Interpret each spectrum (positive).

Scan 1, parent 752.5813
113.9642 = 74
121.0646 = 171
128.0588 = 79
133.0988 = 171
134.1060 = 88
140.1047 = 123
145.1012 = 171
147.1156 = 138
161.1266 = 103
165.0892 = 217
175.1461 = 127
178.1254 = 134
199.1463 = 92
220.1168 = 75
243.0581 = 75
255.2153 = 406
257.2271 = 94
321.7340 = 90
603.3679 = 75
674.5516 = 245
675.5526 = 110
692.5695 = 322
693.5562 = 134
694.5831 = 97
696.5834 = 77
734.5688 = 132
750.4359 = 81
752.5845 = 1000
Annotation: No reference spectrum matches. Formula: undetermined. Mass differences fit H2O to 734.5688. Fragments with one fitting formula: 147.1156 C11H15+, 121.0646 C8H9O+. RT = 706 s

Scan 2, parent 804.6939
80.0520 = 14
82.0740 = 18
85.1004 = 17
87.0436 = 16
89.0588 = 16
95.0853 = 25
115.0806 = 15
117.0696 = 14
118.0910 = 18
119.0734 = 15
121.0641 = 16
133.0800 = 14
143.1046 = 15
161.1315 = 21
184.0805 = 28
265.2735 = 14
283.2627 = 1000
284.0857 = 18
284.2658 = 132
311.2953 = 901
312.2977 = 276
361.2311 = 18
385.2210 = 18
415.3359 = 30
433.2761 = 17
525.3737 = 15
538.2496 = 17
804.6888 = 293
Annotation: Ion formula probably C46H94NO9+. RT = 713 s

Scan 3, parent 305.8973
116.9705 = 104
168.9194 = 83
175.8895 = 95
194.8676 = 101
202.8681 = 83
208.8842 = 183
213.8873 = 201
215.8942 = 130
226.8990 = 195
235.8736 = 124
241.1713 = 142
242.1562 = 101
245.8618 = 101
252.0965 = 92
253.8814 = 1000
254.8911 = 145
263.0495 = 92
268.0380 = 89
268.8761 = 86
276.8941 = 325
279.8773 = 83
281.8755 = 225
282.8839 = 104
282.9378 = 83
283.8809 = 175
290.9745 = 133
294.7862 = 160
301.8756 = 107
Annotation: Reads as inorganic or metal-containing ion. (p = 0.65). RT = 773 s

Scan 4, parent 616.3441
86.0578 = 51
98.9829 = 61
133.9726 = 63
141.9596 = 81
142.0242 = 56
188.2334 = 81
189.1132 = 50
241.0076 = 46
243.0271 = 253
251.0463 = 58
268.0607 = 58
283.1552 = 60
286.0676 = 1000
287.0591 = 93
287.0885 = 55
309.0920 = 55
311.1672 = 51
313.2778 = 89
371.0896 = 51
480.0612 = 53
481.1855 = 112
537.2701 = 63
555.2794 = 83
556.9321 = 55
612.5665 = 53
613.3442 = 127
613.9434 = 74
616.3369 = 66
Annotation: Ion C27H55NO12P+, likely [M+H]+ of C27H54NO12P; structure open. A better scan would help confirm this. (p = 0.74). RT = 691 s

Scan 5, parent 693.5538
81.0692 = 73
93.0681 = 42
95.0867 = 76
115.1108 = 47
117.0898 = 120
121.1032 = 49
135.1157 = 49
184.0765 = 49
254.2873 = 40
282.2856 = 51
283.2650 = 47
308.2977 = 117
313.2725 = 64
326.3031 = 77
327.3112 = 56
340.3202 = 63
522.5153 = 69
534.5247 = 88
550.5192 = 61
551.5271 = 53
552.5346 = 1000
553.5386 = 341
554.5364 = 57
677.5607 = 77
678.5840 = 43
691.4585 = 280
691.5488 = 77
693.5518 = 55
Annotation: Ion formula probably C37H78N2O7P+. A better scan would help confirm this. (p = 0.73). RT = 716 s

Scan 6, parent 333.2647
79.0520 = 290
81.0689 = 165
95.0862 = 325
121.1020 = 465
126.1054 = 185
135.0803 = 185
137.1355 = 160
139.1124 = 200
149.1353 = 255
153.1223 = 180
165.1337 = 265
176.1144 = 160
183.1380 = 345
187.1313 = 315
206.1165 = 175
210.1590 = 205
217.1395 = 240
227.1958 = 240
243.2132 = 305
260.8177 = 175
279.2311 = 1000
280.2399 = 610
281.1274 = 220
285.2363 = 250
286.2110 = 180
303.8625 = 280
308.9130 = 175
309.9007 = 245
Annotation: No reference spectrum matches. Formula: undetermined. Mass differences fit 3 H2O to 279.2311. Fragments with one fitting formula: 81.0689 C6H9+. RT = 693 s

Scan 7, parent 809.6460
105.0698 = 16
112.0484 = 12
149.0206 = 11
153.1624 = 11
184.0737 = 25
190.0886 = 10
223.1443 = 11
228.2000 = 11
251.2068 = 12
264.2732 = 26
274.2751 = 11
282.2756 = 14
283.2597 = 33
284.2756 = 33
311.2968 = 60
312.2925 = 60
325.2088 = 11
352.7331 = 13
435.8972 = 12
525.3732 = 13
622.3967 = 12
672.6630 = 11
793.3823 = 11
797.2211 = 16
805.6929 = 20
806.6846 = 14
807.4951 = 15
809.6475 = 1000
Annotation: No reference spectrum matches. Formula: undetermined. Fragments with one fitting formula: 105.0698 C8H9+. RT = 703 s

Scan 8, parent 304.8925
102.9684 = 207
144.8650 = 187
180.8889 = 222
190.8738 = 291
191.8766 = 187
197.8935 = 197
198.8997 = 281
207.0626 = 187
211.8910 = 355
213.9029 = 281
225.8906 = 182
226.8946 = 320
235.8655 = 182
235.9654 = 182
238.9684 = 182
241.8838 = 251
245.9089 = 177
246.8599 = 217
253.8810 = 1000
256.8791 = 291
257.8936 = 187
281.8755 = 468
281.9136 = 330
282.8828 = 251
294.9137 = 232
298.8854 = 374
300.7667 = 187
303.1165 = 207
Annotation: Reads as inorganic or metal-containing ion. (p = 0.65). RT = 781 s

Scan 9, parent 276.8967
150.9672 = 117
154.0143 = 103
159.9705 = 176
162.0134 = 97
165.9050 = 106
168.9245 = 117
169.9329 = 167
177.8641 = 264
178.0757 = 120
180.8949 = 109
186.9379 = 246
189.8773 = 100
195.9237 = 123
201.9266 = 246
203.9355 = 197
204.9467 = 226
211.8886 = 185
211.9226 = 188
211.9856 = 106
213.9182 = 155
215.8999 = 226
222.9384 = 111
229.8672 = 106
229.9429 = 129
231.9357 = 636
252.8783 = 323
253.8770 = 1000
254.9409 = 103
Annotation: Reads as inorganic or metal-containing ion. (p = 0.65). RT = 630 s

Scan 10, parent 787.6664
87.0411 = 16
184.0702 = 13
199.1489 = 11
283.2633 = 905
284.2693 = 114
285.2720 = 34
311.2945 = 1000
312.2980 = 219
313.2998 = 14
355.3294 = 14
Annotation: Ion formula probably C46H91O9+. Another ion of the same compound would help confirm this. RT = 713 s

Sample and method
Species: Homo sapiens
Mass spectrometer: maXis
Method: maXis QTOF LC-MS
Dataset: American Gut Project - Subset of High vs Low Plant Eaters - MZmine Processing for FBMN
